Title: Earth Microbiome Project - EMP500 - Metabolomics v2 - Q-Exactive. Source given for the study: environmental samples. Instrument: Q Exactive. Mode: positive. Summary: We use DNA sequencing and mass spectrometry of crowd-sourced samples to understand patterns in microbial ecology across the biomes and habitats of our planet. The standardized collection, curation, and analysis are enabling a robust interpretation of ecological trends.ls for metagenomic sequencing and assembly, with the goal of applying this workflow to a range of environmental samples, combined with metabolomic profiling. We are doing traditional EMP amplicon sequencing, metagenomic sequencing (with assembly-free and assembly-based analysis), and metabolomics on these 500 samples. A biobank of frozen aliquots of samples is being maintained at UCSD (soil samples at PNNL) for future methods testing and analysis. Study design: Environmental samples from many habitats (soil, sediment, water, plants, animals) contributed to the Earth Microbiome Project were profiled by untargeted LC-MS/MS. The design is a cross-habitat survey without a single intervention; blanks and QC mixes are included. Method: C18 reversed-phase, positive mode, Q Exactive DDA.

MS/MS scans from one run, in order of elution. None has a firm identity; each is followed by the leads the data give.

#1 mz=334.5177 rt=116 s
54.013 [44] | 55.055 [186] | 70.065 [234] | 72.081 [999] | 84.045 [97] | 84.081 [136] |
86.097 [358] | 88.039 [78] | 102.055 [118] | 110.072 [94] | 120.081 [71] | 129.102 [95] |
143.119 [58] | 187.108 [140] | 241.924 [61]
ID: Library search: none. No formula scored well. Fragments with one fitting formula: 129.102 C6H13N2O+, 120.081 C8H10N+, 102.055 C4H8NO2+, 88.039 C3H6NO2+, 86.097 C5H12N+, 84.081 C5H10N+, 84.045 C4H6NO+, 72.081 C4H10N+, 70.065 C4H8N+, 55.055 C4H7+. Often a marker: 86.097 (leucine or isoleucine immonium), 70.065 (proline immonium); isomers are possible.

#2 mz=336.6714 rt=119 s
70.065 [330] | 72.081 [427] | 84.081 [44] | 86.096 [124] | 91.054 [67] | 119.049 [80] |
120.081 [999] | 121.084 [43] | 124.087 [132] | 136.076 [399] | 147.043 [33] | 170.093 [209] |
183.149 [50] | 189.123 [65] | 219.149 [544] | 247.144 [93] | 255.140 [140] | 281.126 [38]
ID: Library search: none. No formula scored well. Fragments with one fitting formula: 136.076 C8H10NO+, 124.087 C6H10N3+, 120.081 C8H10N+, 91.054 C7H7+, 86.096 C5H12N+, 72.081 C4H10N+, 70.065 C4H8N+. Often a marker: 136.076 (tyrosine immonium), 120.081 (phenylalanine immonium), 70.065 (proline immonium); isomers are possible.

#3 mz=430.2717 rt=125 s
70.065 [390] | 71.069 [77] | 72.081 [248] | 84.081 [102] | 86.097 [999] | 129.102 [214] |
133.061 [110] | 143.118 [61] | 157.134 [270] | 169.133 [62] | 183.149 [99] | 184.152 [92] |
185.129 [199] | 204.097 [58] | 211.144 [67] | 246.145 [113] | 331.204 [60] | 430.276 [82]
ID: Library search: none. No formula scored well. Fragments with one fitting formula: 169.133 C9H17N2O+, 157.134 C8H17N2O+, 143.118 C7H15N2O+, 129.102 C6H13N2O+, 86.097 C5H12N+, 84.081 C5H10N+, 72.081 C4H10N+, 70.065 C4H8N+. Often a marker: 86.097 (leucine or isoleucine immonium), 70.065 (proline immonium); isomers are possible.
